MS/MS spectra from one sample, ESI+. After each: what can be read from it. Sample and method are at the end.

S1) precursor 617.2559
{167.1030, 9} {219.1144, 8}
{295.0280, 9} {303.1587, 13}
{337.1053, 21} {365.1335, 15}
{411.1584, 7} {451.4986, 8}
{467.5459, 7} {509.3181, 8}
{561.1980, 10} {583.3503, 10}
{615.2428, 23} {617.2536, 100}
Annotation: Tentative composition C30H42NaO12+. A better scan would help confirm this. Retention time: 267 s.

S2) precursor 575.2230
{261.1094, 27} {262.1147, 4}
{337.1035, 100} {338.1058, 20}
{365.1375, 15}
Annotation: Tentative composition C31H36NaO9+. (p = 0.60). Retention time: 284 s.
Assigned peaks: 365.1375: C22H21O5+; 337.1035: C18H18NaO5+; 261.1094: C13H18NaO4+

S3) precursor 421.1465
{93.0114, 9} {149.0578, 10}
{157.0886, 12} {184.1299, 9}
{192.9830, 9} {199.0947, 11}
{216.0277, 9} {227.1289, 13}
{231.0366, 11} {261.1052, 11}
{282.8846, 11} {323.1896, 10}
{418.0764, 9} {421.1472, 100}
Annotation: Tentative composition C19H26NaO9+. A better scan would help confirm this. Retention time: 285 s.

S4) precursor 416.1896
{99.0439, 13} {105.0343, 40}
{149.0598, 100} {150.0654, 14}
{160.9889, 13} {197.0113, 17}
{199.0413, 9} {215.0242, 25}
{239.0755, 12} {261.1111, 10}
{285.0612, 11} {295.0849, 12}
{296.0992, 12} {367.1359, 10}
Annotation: Tentative composition C19H30NO9+. A better scan would help confirm this. Retention time: 287 s.

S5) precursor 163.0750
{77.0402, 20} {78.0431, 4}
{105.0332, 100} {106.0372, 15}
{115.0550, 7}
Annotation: Composition C10H11O2+; not identified further. A better scan would help confirm this. (p = 0.97). Retention time: 288 s.
Possible structures (probability): 0.30 Benzoylacetone, CC(=O)CC(=O)c1ccccc1 as [M+H]+; 0.05 2-hydroxypropyl benzoate, CC(O)COC(=O)c1ccccc1 as [M+H-H2O]+; 0.03 Allyl benzoate, C=CCOC(=O)c1ccccc1 as [M+H]+; 0.62 not listed
Assigned peaks: 105.0332: C7H5O+

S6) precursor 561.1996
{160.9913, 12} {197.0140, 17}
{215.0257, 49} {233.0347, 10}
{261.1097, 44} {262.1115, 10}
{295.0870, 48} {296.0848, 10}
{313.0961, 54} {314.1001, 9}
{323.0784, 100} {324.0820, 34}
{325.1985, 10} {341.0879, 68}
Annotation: C29H29F4N2O5+; most likely C29H28F4N2O5 as [M+H]+. No structure assigned. A better scan would help confirm this. (p = 0.75). Retention time: 290 s.
Possible structures for C29H28F4N2O5 [M+H]+ (probability): 0.21 COCCCOC(=O)Cc1ccc(C)cc1OCc1cc(-c2ccnc(CN)c2F)c2occ(C(F)(F)F)c2c1; 0.79 not listed
Assigned peaks: 341.0879: C19H12F3N2O+; 261.1097: C13H16F3O2+; 160.9913: C5HF2NO3+•

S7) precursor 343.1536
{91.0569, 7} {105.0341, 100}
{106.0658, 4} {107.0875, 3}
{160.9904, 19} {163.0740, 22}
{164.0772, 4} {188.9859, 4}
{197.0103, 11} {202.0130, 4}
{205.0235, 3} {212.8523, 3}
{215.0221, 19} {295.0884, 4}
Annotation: Tentatively Di(propylene glycol) dibenzoate, CC(COCC(C)OC(=O)c1ccccc1)OC(=O)c1ccccc1 or a related isomer (C20H22O5, [M+H]+). A better scan would help confirm this. (p = 0.53). Retention time: 291 s.
Possible structures for C20H22O5 [M+H]+ (probability): 0.35 Di(propylene glycol) dibenzoate, CC(COCC(C)OC(=O)c1ccccc1)OC(=O)c1ccccc1; 0.04 2-(2-benzoyloxypropoxy)propyl benzoate, CC(COC(=O)c1ccccc1)OCC(C)OC(=O)c1ccccc1; 0.61 not listed
Assigned peaks: 163.0740: C10H11O2+; 105.0341: C7H5O+

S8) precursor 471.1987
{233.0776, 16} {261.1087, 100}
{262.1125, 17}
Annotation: C24H32NaO8+; most likely C24H32O8 as [M+Na]+. No structure assigned. (p = 0.81). Retention time: 291 s.
Assigned peaks: 261.1087: C13H18NaO4+; 233.0776: C11H14NaO4+

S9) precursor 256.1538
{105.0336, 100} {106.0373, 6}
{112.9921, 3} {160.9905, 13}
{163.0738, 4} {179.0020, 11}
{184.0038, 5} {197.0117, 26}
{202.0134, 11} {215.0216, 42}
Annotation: C13H22NO4+; most likely C13H18O4 as [M+NH4]+. No structure assigned. Some main peaks are unassigned, so the spectrum may be mixed. Retention time: 294 s.

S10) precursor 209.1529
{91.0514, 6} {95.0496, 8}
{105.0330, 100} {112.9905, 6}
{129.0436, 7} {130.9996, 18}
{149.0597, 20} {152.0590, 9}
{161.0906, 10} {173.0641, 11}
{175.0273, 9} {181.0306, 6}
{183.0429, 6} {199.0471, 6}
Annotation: Tentative composition C13H21O2+. (p = 0.71). Retention time: 297 s.
Possible structures for C13H20O2 [M+H]+ (probability): 0.17 2-tert-butylperoxypropan-2-ylbenzene, CC(C)(C)OOC(C)(C)c1ccccc1; 0.03 2-butan-2-ylperoxypropan-2-ylbenzene, CCC(C)OOC(C)(C)c1ccccc1; 0.03 2-[(2-methylpropan-2-yl)oxy]propan-2-yloxybenzene, CC(C)(C)OC(C)(C)Oc1ccccc1; 0.77 not listed
Assigned peaks: 105.0330: C7H5O+; 95.0496: C6H7O+

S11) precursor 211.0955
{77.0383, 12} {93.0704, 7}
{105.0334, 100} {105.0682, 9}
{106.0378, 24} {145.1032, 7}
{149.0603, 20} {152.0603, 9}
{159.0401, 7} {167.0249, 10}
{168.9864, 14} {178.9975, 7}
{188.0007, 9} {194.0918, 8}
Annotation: Likely 2-(2-Hydroxyethoxy)ethyl benzoate, O=C(OCCOCCO)c1ccccc1 (C11H14O4, [M+H]+). A better scan would help confirm this. (p = 0.71). Retention time: 299 s.
Possible structures for C11H14O4 [M+H]+ (probability): 0.71 2-(2-Hydroxyethoxy)ethyl benzoate, O=C(OCCOCCO)c1ccccc1; 0.29 not listed
Assigned peaks: 105.0334: C7H5O+ benzoyl; 93.0704: C7H9+; 77.0383: C6H5+ phenyl

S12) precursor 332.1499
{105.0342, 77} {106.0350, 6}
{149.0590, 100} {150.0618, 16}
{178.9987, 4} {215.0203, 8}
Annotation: Likely Diethylene glycol dibenzoate, O=C(OCCOCCOC(=O)c1ccccc1)c1ccccc1 (C18H18O5, [M+NH4]+). A better scan would help confirm this. (p = 0.81). Retention time: 299 s.
Possible structures for C18H18O5 [M+NH4]+ (probability): 0.81 Diethylene glycol dibenzoate, O=C(OCCOCCOC(=O)c1ccccc1)c1ccccc1; 0.19 not listed
Assigned peaks: 149.0590: C9H9O2+ (piece *CCOC(=O)c1ccccc1)

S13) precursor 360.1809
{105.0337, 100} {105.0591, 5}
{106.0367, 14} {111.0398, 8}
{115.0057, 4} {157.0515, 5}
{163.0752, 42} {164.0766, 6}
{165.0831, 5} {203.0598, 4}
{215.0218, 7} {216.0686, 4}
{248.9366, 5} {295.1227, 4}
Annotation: Tentative composition C20H26NO5+. A better scan would help confirm this. (p = 0.87). Retention time: 302 s.
Assigned peaks: 163.0752: C10H11O2+; 105.0337: C7H5O+

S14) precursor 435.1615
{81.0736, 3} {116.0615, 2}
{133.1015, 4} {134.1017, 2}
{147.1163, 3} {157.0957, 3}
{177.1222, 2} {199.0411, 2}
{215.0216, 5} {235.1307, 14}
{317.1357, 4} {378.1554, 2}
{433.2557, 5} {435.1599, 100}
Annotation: Tentative composition C20H28NaO9+. A better scan would help confirm this. Retention time: 303 s.

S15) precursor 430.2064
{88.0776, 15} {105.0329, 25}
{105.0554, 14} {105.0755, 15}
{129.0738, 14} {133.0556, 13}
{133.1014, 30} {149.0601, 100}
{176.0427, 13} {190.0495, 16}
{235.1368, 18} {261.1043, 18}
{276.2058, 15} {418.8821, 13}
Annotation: Tentative composition C20H32NO9+. A better scan would help confirm this. Retention time: 304 s.

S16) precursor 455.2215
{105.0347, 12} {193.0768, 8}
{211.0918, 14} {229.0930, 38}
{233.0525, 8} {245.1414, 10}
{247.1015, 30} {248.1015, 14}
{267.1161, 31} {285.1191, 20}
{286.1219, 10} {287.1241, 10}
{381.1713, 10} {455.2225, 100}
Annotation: Tentative composition C21H36NaO9+. Another ion of the same compound would help confirm this. Retention time: 308 s.

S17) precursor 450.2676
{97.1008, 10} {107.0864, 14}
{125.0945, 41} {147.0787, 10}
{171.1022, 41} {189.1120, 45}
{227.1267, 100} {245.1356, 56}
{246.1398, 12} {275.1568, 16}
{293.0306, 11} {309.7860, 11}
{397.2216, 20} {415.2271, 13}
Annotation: Tentative composition C21H40NO9+. Retention time: 308 s.

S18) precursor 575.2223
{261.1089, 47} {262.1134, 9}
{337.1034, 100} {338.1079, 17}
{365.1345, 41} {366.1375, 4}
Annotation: C31H36NaO9+; most likely C31H36O9 as [M+Na]+. No structure assigned. (p = 0.79). Retention time: 314 s.
Assigned peaks: 365.1345: C20H22NaO5+; 337.1034: C18H18NaO5+; 261.1089: C13H18NaO4+

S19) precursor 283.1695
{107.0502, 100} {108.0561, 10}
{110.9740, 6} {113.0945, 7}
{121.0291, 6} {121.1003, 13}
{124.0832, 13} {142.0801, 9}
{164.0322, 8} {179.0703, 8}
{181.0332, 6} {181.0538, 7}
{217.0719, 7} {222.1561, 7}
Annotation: Composition C19H23O2+; not identified further. A better scan would help confirm this. Retention time: 315 s.

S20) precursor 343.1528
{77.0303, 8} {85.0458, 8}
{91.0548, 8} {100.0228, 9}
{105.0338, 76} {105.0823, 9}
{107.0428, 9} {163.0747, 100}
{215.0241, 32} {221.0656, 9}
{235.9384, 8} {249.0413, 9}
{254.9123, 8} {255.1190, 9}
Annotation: Likely Di(propylene glycol) dibenzoate, CC(COCC(C)OC(=O)c1ccccc1)OC(=O)c1ccccc1 or a close isomer (C20H22O5, [M+H]+). (p = 0.74). Retention time: 317 s.
Possible structures for C20H22O5 [M+H]+ (probability): 0.31 Di(propylene glycol) dibenzoate, CC(COCC(C)OC(=O)c1ccccc1)OC(=O)c1ccccc1; 0.21 2-(2-benzoyloxypropoxy)propyl benzoate, CC(COC(=O)c1ccccc1)OCC(C)OC(=O)c1ccccc1; 0.10 3-(3-benzoyloxypropoxy)propyl benzoate, O=C(OCCCOCCCOC(=O)c1ccccc1)c1ccccc1; 0.38 not listed
Assigned peaks: 163.0747: C10H11O2+; 105.0338: C7H5O+; 91.0548: C7H7+

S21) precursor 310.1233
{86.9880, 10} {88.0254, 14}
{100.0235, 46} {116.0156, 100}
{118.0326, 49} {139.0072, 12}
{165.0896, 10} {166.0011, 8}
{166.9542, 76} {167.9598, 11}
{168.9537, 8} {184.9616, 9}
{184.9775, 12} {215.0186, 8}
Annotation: Unknown. Retention time: 318 s.

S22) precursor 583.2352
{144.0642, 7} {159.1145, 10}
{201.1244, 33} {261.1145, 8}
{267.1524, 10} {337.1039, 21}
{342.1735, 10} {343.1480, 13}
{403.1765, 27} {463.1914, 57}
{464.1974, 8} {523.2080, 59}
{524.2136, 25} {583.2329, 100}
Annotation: Tentative composition C26H40NaO13+. A better scan would help confirm this. Retention time: 318 s.

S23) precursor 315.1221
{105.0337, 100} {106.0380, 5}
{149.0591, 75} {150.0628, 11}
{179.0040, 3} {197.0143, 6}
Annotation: Tentatively Diethylene glycol dibenzoate, O=C(OCCOCCOC(=O)c1ccccc1)c1ccccc1 (C18H18O5, [M+H]+). A better scan would help confirm this. (p = 0.68). Retention time: 322 s.
Possible structures for C18H18O5 [M+H]+ (probability): 0.68 Diethylene glycol dibenzoate, O=C(OCCOCCOC(=O)c1ccccc1)c1ccccc1; 0.32 not listed
Assigned peaks: 149.0591: C9H9O2+; 105.0337: C7H5O+

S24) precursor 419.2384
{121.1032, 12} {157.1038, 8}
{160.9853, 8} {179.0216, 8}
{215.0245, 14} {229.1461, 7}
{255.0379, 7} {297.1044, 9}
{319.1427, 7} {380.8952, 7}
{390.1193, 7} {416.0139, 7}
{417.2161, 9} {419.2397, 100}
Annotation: Tentative composition C22H36NaO6+. Another ion of the same compound would help confirm this. Retention time: 324 s.

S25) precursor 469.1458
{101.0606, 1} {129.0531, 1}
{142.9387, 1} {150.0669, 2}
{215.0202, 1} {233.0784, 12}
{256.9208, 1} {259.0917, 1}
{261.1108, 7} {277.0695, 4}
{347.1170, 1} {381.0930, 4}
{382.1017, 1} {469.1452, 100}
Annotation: Tentative composition C23H26NaO9+. (p = 0.79). Retention time: 325 s.
Assigned peaks: 469.1452: precursor; 381.0930: C19H18NaO7+; 277.0695: C14H13O6+; 261.1108: C15H17O4+; 233.0784: C11H14NaO4+; 150.0669: C9H10O2+•

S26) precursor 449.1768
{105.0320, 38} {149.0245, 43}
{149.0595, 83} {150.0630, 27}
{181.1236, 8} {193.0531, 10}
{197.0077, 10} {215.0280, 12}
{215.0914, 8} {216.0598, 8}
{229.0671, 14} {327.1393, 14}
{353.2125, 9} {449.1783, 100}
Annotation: Tentative composition C21H30NaO9+. A better scan would help confirm this. Retention time: 325 s.

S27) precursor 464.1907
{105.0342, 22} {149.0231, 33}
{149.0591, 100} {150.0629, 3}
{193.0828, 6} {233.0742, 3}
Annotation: C23H30NO9+; most likely C23H26O9 as [M+NH4]+. No structure assigned. Class: Benzene and substituted derivatives. A better scan would help confirm this. (p = 0.90). Retention time: 326 s.
Possible structures for C23H26O9 [M+NH4]+ (probability): 0.07 O=C(OCCOCCOC(=O)c1ccccc1C(=O)OCCOCCO)c1ccccc1 (in silico); 0.07 O=C(OCCOCCOCCOCCOC(=O)c1ccccc1C(=O)O)c1ccccc1 (in silico); 0.86 not listed
Assigned peaks: 149.0591: C9H9O2+; 149.0231: C8H5O3+

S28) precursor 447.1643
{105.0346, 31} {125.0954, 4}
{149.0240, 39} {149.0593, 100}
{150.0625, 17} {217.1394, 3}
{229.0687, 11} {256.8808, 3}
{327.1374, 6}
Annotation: Tentative composition C23H27O9+. Another ion of the same compound would help confirm this. (p = 0.86). Retention time: 326 s.
Assigned peaks: 149.0593: C9H9O2+; 125.0954: C8H13O+

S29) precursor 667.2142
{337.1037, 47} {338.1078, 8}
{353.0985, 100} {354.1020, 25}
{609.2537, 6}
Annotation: Ranked ion formulas (unconfirmed): C27H45ClNaO13S+ (97% of fragment height). Retention time: 331 s.

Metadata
Organism or sample type: Homo sapiens
Acquired on: maXis
Study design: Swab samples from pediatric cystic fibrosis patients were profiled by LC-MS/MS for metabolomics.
Clinical group: pediatric cystic fibrosis
Method: maXis LC-MS/MS
Title: Pediatric CF samples
